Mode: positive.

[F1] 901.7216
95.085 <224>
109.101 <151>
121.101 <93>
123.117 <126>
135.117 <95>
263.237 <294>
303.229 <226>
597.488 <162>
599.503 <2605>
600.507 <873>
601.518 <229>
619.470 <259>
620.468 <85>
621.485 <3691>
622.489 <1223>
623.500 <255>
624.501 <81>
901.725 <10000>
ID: Assigned ions: 599.503 C39H67O4+, 263.237 C18H31O+. Best ion formula, uncertain: C57H98NaO6+. Retention 26.9 min.

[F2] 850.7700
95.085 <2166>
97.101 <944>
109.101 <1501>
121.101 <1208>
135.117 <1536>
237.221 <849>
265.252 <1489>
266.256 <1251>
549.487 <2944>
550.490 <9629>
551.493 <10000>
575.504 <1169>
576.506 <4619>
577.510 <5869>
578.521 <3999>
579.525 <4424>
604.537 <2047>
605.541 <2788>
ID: Best ion formula, uncertain: C53H102NO6+. The selected precursor is its M+2 isotope peak. Retention 27.7 min.

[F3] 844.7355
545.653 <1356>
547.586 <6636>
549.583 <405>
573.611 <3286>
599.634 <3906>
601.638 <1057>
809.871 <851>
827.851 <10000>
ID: Best ion formula, uncertain: C53H98NO6+. A better scan would help confirm this. Retention 26.7 min.

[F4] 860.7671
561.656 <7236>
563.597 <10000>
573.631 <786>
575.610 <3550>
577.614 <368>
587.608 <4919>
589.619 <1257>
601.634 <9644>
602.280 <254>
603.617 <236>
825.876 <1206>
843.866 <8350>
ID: Best ion formula, uncertain: C54H102NO6+. Retention 27.5 min.

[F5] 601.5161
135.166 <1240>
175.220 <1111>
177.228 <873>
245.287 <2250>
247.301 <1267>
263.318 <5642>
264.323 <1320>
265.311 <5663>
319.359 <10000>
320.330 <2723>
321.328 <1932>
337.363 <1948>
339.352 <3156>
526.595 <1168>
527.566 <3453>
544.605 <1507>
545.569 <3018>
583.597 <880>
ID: Best ion formula, uncertain: C39H69O4+. A better scan would help confirm this. Retention 27.3 min.

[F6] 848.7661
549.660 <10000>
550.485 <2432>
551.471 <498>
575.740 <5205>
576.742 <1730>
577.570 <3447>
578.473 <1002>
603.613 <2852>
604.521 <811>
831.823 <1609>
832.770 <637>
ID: Best ion formula, uncertain: C53H102NO6+. A better scan would help confirm this. Retention 27.6 min.

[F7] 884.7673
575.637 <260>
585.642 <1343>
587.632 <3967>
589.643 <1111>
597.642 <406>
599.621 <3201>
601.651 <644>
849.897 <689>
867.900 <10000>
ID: Best ion formula, uncertain: C56H102NO6+. Some main peaks are unassigned, so the spectrum may be mixed. Retention 27.1 min.

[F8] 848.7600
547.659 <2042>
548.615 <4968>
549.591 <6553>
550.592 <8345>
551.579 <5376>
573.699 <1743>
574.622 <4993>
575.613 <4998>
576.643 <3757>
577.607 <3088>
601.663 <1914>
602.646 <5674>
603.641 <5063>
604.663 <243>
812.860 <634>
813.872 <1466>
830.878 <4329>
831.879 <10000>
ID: Ion formula C53H100NO6+; adduct and structure open. The selected precursor is its M+2 isotope peak. Retention 27.2 min.

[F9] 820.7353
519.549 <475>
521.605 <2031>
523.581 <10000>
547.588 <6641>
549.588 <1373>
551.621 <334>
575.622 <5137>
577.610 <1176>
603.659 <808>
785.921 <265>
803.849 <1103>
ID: Ion formula C51H98NO6+; adduct and structure open. A better scan would help confirm this. Retention 27.3 min.

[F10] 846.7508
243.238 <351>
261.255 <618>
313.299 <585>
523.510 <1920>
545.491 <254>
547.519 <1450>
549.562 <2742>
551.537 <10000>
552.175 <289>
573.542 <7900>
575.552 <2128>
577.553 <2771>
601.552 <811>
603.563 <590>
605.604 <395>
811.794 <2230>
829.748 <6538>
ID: Best ion formula, uncertain: C53H100NO6+. Confidence 0.56. Retention 27.5 min.

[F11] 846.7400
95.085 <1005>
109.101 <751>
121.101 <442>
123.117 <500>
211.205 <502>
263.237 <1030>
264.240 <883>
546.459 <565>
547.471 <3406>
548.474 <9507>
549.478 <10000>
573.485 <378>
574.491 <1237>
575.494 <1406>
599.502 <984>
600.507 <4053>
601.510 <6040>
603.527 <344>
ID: Best ion formula, uncertain: C53H98NO6+. The selected precursor is its M+2 isotope peak. Retention 26.8 min.

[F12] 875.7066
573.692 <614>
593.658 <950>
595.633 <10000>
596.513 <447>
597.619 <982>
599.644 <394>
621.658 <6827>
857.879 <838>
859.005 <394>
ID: Ion formula C55H96NaO6+; adduct and structure open. A better scan would help confirm this. Retention 26.8 min.

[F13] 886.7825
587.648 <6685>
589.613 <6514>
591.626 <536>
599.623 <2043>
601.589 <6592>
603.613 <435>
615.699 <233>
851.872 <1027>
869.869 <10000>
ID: Best ion formula, uncertain: C56H104NO6+. Confidence 0.83. Retention 27.5 min.

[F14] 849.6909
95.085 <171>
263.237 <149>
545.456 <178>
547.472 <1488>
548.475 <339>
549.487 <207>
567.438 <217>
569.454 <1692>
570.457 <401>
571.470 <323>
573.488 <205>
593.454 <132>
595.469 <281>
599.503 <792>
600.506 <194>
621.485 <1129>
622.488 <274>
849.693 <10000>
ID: Assigned ions: 621.485 C39H66NaO4+, 599.503 C39H67O4+, 573.488 C37H65O4+, 549.487 C35H65O4+, 547.472 C35H63O4+, 545.456 C35H61O4+. Best ion formula, uncertain: C53H94NaO6+. Retention 26.8 min.

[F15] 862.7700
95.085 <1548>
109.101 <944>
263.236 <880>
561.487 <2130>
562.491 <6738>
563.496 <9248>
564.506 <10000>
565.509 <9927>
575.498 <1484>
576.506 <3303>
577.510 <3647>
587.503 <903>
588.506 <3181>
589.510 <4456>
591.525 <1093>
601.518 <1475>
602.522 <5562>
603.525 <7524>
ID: Best ion formula, uncertain: C54H102NO6+. The selected precursor is its M+2 isotope peak. Retention 27.5 min.

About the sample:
MS platform: LTQ Velos ETD
Run type: pooled QC
Method: LC-MS/MS lipidomics, positive mode
Dataset: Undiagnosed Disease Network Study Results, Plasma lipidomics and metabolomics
